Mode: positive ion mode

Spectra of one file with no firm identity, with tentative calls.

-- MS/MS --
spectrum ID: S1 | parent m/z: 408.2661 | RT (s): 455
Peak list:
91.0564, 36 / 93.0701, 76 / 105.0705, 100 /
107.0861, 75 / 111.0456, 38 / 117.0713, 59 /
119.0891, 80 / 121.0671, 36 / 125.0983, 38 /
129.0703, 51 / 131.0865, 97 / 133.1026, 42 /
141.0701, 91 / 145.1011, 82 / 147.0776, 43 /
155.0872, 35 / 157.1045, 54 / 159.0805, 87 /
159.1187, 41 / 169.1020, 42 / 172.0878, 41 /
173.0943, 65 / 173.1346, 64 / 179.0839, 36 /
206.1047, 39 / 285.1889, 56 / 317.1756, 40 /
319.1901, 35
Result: By mass alone: 173.1346 C13H17+, 169.1020 C13H13+, 159.1187 C12H15+, 155.0872 C12H11+, 133.1026 C10H13+, 131.0865 C10H11+, 129.0703 C10H9+, 117.0713 C9H9+, 111.0456 C6H7O2+, 107.0861 C8H11+, 105.0705 C8H9+, 93.0701 C7H9+. No formula scored well. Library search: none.

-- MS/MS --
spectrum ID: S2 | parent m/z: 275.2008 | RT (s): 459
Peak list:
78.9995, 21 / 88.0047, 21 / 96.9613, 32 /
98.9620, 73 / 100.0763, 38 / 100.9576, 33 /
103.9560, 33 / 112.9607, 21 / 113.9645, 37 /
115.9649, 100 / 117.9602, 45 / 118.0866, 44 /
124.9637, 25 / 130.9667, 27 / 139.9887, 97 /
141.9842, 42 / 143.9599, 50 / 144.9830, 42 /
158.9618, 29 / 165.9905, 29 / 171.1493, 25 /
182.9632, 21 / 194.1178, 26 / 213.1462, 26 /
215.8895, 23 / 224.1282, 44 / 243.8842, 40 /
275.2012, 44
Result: Best ion formula, uncertain: C18H27O2+. Some main peaks are unassigned, so the spectrum may be mixed.

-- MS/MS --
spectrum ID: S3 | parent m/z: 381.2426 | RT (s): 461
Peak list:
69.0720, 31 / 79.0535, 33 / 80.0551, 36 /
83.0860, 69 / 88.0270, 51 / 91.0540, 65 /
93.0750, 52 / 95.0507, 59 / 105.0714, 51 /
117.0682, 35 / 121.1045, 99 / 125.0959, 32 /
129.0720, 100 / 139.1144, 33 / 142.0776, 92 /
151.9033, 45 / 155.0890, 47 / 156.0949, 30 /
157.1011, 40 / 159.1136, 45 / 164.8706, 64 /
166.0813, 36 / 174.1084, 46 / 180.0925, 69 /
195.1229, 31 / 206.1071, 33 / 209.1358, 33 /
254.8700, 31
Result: Best ion formula, uncertain: C25H33O3+. Some main peaks are unassigned, so the spectrum may be mixed.

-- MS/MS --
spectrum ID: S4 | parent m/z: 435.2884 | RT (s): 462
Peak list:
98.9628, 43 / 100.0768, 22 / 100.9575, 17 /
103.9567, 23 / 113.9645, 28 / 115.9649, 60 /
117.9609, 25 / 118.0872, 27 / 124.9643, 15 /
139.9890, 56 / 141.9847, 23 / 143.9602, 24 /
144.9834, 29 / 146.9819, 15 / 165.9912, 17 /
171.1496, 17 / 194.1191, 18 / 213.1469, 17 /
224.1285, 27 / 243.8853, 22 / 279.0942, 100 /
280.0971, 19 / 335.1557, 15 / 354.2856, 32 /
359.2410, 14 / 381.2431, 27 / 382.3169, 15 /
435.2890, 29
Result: By mass alone: 118.0872 C5H12NO2+, 100.0768 C5H10NO+. No formula scored well. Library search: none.

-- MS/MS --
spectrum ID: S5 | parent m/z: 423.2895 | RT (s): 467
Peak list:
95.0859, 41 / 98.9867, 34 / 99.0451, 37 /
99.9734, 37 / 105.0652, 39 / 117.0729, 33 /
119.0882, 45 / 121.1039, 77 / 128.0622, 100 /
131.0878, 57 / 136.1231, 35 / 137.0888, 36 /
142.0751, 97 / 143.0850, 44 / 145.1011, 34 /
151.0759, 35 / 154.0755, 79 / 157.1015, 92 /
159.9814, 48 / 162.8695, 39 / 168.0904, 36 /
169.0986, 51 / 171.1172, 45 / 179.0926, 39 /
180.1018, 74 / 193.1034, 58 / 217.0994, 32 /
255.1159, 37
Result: By mass alone: 95.0859 C7H11+. No formula scored well. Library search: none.

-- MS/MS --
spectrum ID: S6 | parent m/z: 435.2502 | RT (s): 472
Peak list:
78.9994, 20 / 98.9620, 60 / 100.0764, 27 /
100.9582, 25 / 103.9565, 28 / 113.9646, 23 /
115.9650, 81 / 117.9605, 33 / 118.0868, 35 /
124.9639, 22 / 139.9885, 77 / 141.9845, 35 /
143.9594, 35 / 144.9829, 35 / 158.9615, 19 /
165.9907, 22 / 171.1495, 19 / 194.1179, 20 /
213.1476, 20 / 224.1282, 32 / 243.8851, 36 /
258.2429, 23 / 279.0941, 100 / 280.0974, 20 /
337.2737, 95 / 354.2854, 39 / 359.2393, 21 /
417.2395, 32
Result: Losses from the precursor: H2O to 417.2395, H3PO4 to 337.2737. By mass alone: 118.0868 C5H12NO2+. No formula scored well. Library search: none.

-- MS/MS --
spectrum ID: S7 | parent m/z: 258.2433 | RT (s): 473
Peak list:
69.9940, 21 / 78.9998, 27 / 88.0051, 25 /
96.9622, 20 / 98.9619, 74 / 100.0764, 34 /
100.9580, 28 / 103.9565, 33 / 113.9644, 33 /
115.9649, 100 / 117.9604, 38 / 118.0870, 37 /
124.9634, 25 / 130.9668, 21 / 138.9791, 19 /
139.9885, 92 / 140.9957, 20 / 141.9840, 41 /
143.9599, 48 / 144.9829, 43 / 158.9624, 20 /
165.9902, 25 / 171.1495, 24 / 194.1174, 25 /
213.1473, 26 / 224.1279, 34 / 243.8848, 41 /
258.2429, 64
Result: Best ion formula, uncertain: C15H32NO2+. Some main peaks are unassigned, so the spectrum may be mixed.

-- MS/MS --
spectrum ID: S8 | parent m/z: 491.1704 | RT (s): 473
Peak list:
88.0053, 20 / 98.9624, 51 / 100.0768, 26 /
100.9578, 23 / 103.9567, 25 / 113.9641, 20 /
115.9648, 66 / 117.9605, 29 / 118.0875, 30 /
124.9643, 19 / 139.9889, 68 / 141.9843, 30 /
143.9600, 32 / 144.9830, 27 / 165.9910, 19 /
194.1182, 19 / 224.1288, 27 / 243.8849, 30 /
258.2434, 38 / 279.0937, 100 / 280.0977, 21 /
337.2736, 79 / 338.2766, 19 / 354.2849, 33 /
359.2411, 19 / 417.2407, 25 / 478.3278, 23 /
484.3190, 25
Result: By mass alone: 118.0875 C5H12NO2+, 100.0768 C5H10NO+. No formula scored well. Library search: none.

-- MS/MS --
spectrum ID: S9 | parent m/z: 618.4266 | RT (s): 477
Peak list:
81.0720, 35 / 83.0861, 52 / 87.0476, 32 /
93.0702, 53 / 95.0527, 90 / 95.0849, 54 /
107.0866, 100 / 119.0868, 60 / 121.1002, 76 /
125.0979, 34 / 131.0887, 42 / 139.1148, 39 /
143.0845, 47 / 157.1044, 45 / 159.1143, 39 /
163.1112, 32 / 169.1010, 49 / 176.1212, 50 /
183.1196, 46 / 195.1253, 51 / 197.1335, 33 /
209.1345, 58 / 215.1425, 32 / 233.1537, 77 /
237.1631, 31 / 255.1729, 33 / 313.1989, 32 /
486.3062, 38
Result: By mass alone: 125.0979 C8H13O+, 119.0868 C9H11+, 107.0866 C8H11+, 93.0702 C7H9+, 83.0861 C6H11+. No formula scored well. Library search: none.

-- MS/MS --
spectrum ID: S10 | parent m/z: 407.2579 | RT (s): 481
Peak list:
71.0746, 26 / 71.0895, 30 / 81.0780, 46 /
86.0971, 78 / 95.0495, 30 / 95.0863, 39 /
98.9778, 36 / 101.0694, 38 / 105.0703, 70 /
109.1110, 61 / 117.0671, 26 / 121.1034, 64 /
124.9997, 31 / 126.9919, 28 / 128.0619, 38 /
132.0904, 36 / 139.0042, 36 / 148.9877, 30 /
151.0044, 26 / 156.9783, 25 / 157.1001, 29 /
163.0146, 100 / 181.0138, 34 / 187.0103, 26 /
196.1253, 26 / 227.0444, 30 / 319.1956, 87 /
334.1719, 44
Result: By mass alone: 105.0703 C8H9+, 95.0863 C7H11+, 86.0971 C5H12N+. No formula scored well. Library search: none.

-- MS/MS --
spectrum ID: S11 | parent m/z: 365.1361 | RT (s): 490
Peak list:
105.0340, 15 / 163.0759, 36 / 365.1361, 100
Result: [M+Na]+ of C20H22O5; best candidate, uncertain: Di(propylene glycol) dibenzoate, CC(COCC(C)OC(=O)c1ccccc1)OC(=O)c1ccccc1.
Ranked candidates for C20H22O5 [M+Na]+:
Di(propylene glycol) dibenzoate, CC(COCC(C)OC(=O)c1ccccc1)OC(=O)c1ccccc1 (0.54)
3-(3-benzoyloxypropoxy)propyl benzoate, O=C(OCCCOCCCOC(=O)c1ccccc1)c1ccccc1 (0.07)
something else (0.39)
Peak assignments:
105.0340 = C7H5O+
163.0759 = C10H11O2+
365.1361 = C20H22NaO5+ (precursor)

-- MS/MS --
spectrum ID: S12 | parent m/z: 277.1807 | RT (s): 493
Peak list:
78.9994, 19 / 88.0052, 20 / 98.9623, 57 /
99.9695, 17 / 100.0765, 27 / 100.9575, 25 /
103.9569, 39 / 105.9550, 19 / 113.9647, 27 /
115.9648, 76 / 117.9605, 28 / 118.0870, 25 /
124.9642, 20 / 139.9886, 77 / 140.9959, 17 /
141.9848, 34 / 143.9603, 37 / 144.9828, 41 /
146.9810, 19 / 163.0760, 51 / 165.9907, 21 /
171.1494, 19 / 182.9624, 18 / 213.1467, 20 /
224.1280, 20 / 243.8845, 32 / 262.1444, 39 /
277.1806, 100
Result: Best ion formula, uncertain: C17H25O3+. A better scan would help confirm this. Some main peaks are unassigned, so the spectrum may be mixed.

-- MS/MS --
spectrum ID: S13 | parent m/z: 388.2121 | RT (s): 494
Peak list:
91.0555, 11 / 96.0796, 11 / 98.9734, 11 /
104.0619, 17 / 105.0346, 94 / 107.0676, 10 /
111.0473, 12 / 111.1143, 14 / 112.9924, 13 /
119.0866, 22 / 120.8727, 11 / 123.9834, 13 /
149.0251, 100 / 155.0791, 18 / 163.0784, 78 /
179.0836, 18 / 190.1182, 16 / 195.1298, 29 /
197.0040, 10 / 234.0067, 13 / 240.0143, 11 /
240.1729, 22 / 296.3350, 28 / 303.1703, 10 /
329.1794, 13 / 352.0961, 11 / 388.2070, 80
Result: By mass alone: 119.0866 C9H11+, 91.0555 C7H7+. No formula scored well. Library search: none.

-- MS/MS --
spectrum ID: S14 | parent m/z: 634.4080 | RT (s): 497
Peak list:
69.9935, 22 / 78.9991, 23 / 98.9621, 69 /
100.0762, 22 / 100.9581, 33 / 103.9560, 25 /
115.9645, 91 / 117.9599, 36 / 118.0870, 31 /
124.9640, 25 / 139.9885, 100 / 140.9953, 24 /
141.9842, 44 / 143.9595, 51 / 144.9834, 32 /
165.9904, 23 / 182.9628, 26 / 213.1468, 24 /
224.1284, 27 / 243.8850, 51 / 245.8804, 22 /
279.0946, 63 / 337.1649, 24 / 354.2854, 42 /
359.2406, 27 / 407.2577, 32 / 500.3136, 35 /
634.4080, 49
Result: Best ion formula, uncertain: C32H61NO9P+. A better scan would help confirm this.

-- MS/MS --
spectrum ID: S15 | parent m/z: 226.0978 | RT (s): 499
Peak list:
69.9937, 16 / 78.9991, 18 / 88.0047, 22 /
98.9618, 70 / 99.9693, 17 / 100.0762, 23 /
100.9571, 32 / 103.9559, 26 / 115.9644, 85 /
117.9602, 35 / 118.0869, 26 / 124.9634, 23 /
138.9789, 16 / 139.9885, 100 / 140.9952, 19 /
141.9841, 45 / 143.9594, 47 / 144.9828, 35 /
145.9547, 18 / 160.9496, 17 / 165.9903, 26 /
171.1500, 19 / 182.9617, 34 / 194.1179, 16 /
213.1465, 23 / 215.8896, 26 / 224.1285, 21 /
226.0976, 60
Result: The ion is C13H12N3O+. A better scan would help confirm this. Some main peaks are unassigned, so the spectrum may be mixed.
